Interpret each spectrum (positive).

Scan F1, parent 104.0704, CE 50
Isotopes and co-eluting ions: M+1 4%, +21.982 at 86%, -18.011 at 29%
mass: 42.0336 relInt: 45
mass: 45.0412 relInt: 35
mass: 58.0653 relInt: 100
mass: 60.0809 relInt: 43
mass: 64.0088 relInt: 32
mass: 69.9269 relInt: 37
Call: Tentatively Dimethylglycine, CN(C)CC(=O)O (C4H9NO2, [M+H]+). Likely class: Carboxylic acids and derivatives. Elutes at 630 s.
Annotated peaks: 42.0336 = C2H4N+ (loss of C2H6O2) | 58.0653 = C3H8N+ (loss of CH2O2) | 60.0809 = C3H10N+ (loss of CO2)
Structure candidates for C4H9NO2 [M+H]+, most likely first: Dimethylglycine, CN(C)CC(=O)O 0.53 | none of these 0.47

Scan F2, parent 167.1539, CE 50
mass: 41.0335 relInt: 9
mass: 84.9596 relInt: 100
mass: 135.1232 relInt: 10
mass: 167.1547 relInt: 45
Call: Best ion formula, uncertain: C10H19N2+. Some main peaks are unassigned, so the spectrum may be mixed. The spectrum may be mixed. Elutes at 629 s.

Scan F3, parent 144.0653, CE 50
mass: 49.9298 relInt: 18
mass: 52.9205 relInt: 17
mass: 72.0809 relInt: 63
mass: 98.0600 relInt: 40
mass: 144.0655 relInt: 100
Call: Ion C6H10NO3+, likely [M+H]+ of C6H9NO3; structure open. The spectrum may be mixed. Elutes at 629 s.
Annotated peaks: 72.0809 = C4H10N+ (loss of C2O3) | 98.0600 = C5H8NO+ (loss of CH2O2) | 144.0655 = C6H10NO3+ (precursor)
Structure candidates for C6H9NO3 [M+H]+, most likely first: Trimethadione, CN1C(=O)OC(C)(C)C1=O 0.38 | none of these 0.62

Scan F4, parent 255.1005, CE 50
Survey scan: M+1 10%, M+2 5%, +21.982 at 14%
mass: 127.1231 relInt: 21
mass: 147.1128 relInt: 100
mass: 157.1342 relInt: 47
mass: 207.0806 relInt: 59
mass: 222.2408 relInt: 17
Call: Best ion formula, uncertain: C8H19N2O5S+. This scan alone may not settle the call. Elutes at 628 s.
Annotated peaks: 127.1231 = C7H15N2+ | 147.1128 = C6H15N2O2+ | 157.1342 = C8H17N2O+ (loss of H2O4S)

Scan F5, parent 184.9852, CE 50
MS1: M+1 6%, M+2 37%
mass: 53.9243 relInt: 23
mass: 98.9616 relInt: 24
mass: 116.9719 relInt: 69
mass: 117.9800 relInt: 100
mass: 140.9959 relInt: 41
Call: Likely inorganic or metal-containing ion. Elutes at 630 s.

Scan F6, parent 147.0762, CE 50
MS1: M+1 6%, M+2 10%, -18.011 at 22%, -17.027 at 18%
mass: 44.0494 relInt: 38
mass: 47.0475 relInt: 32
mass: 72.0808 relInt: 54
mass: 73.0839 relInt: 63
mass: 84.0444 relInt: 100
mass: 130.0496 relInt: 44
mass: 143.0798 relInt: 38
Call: Likely Glutamine, NC(=O)CCC(N)C(=O)O (C5H10N2O3, [M+H]+). Likely class: Carboxylic acids and derivatives. Elutes at 630 s.
Annotated peaks: 44.0494 = C2H6N+ | 72.0808 = C4H10N+ (loss of CHNO3) | 84.0444 = C4H6NO+ (loss of CH5NO2) | 130.0496 = C5H8NO3+ (loss of NH3)
Structure candidates for C5H10N2O3 [M+H]+, most likely first: Glutamine, NC(=O)CCC(N)C(=O)O 0.73 | none of these 0.27

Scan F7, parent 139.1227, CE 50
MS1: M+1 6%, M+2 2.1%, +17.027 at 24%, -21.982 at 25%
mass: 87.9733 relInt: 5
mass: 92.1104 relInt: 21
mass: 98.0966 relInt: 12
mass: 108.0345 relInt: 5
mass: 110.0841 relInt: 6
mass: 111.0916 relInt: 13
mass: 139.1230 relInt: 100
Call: The ion is C8H15N2+. Elutes at 630 s.
Annotated peaks: 98.0966 = C6H12N+ (loss of C2H3N) | 111.0916 = C6H11N2+ (loss of C2H4) | 139.1230 = C8H15N2+ (precursor)

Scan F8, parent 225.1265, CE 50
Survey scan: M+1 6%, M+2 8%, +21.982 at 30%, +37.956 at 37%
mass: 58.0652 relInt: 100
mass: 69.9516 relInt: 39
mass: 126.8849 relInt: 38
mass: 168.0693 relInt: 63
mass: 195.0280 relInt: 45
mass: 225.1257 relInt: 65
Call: The ion is C8H21N2O3S+. This scan alone may not settle the call. Elutes at 629 s.
Annotated peaks: 58.0652 = C3H8N+ | 168.0693 = C5H14NO3S+ (loss of C3H7N) | 225.1257 = C8H21N2O3S+ (precursor)
Structure candidates for C8H21N2O3S [M]+, most likely first: 3-aminopropyl-dimethyl-(3-sulfopropyl)azanium, C[N+](C)(CCCN)CCCS(=O)(=O)O 0.30 | none of these 0.70

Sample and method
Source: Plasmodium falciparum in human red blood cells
Acquired on: Thermo Orbitrap Exploris 240
Dose: 41 µM
Health: infected
Material: red blood cells
Time: 8 h
Strain: PfD7-GFP
Run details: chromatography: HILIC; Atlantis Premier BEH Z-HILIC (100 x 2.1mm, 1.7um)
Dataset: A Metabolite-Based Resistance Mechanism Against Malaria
